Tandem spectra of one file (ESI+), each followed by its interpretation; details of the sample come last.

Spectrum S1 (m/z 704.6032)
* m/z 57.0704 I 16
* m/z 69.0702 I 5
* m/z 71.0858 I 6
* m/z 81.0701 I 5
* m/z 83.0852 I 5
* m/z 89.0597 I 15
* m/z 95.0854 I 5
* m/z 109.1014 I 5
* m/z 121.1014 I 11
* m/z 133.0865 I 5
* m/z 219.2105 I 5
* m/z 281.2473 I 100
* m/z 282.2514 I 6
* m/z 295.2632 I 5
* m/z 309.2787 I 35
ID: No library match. Tentative formulas, best first: C40H82NO8+ 0.88. If C40H82NO8+: peaks explained: 309.2787 C20H37O2+, 295.2632 C19H35O2+, 281.2473 C18H33O2+, 219.2105 C16H27+, 121.1014 C9H13+, 109.1014 C8H13+, 95.0854 C7H11+, 83.0852 C6H11+, 81.0701 C6H9+, 71.0858 C5H11+, 69.0702 C5H9+, 57.0704 C4H9+. Retention 4.0 min.

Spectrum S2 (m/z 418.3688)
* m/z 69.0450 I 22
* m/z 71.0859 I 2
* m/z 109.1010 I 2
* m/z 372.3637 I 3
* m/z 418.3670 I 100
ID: Best ion formula, uncertain: C27H48NO2+. Retention 4.0 min.

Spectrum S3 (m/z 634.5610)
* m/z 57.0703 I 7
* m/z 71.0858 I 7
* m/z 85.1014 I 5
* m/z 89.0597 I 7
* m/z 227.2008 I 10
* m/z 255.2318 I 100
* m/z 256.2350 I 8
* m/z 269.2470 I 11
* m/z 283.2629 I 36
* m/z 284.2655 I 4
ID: Best ion formula, uncertain: C36H76NO7+. Retention 4.0 min.
Assigned peaks: 57.0703 = C4H9+; 71.0858 = C5H11+; 85.1014 = C6H13+; 227.2008 = C14H27O2+; 255.2318 = C16H31O2+; 269.2470 = C17H33O2+; 283.2629 = C18H35O2+

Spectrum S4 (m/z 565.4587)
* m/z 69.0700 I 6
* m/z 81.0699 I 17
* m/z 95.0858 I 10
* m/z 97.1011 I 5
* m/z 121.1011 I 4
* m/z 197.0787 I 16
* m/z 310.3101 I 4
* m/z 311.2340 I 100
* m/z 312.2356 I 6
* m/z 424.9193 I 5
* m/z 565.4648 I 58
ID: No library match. Tentative formulas, best first: C33H61N2O5+ 0.35. Small ions: 95.0858 C7H11+, 81.0699 C6H9+, 69.0700 C5H9+. Retention 4.0 min.

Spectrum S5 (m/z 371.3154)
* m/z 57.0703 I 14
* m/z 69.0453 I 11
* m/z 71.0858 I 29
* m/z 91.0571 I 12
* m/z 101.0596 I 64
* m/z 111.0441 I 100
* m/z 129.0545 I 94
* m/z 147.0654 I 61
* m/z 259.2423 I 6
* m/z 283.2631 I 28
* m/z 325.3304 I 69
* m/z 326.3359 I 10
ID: Likely formula C22H42O4 ([M+H]+, ion C22H43O4+). Class: Fatty Acyls. Retention 4.0 min.
Candidates for C22H42O4 [M+H]+, with the chance of each: Di(2-ethylhexyl) adipate, CCCCC(CC)COC(=O)CCCCC(=O)OCC(CC)CCCC, p=30%; Dioctyl adipate, CCCCCCCCOC(=O)CCCCC(=O)OCCCCCCCC, p=7%; not listed, p=63%
Assigned peaks: 57.0703 = C4H9+; 71.0858 = C5H11+; 101.0596 = C5H9O2+; 111.0441 = C6H7O2+; 129.0545 = C6H9O3+; 147.0654 = C6H11O4+; 259.2423 = C19H31+ (C3H12O4 lost); 283.2631 = C18H35O2+ (C4H8O2 lost)

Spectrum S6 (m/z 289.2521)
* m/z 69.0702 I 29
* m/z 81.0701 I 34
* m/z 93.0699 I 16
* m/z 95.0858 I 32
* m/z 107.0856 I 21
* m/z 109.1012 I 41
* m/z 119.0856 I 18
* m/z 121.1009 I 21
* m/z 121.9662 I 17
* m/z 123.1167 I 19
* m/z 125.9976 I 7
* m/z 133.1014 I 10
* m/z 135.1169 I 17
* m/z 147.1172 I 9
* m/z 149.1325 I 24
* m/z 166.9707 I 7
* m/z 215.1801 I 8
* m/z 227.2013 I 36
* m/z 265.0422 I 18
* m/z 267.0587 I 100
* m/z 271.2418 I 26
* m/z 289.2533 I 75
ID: Composition C20H33O+; not identified further. Retention 4.0 min.
Assigned peaks: 69.0702 = C5H9+; 81.0701 = C6H9+; 93.0699 = C7H9+ (C13H24O lost); 95.0858 = C7H11+ (C13H22O lost); 107.0856 = C8H11+ (C12H22O lost); 109.1012 = C8H13+ (C12H20O lost); 119.0856 = C9H11+ (C11H22O lost); 121.1009 = C9H13+ (C11H20O lost); 123.1167 = C9H15+ (C11H18O lost); 133.1014 = C10H13+ (C10H20O lost); 135.1169 = C10H15+ (C10H18O lost); 147.1172 = C11H15+ (C9H18O lost); 149.1325 = C11H17+ (C9H16O lost); 215.1801 = C16H23+ (C4H10O lost); 271.2418 = C20H31+ (H2O lost); 289.2533 = C20H33O+ precursor

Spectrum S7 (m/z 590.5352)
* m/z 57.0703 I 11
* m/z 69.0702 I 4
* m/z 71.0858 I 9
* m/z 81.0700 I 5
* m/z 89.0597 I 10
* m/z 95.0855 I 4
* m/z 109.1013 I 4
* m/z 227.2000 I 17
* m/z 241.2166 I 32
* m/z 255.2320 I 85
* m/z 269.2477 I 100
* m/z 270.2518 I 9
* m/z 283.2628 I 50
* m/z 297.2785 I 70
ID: Best ion formula, uncertain: C34H72NO6+. Retention 4.0 min.
Assigned peaks: 57.0703 = C4H9+; 69.0702 = C5H9+; 71.0858 = C5H11+; 81.0700 = C6H9+; 95.0855 = C7H11+; 109.1013 = C8H13+; 227.2000 = C14H27O2+; 241.2166 = C15H29O2+; 255.2320 = C16H31O2+; 269.2477 = C17H33O2+; 283.2628 = C18H35O2+; 297.2785 = C19H37O2+

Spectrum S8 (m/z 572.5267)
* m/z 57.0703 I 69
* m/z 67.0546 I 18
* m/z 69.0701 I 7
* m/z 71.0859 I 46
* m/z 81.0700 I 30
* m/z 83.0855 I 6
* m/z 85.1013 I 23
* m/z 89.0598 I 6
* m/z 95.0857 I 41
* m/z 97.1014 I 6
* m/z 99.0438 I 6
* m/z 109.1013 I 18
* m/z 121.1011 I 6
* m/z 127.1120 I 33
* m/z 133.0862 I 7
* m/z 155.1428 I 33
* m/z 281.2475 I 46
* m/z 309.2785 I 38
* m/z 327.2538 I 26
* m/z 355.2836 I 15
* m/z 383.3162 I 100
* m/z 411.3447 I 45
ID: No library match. Tentative formulas, best first: C34H70NO5+ 0.22. Small ions: 133.0862 C6H13O3+, 127.1120 C8H15O+, 121.1011 C9H13+, 109.1013 C8H13+, 97.1014 C7H13+, 95.0857 C7H11+, 89.0598 C4H9O2+, 85.1013 C6H13+, 83.0855 C6H11+, 81.0700 C6H9+, 71.0859 C5H11+, 69.0701 C5H9+, 67.0546 C5H7+, 57.0703 C4H9+. Retention 4.1 min.

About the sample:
Instrument: Q Exactive
Run type: blank
Data set: ABX 3D Mouse Plates 22-28
Keywords: 3DMouse
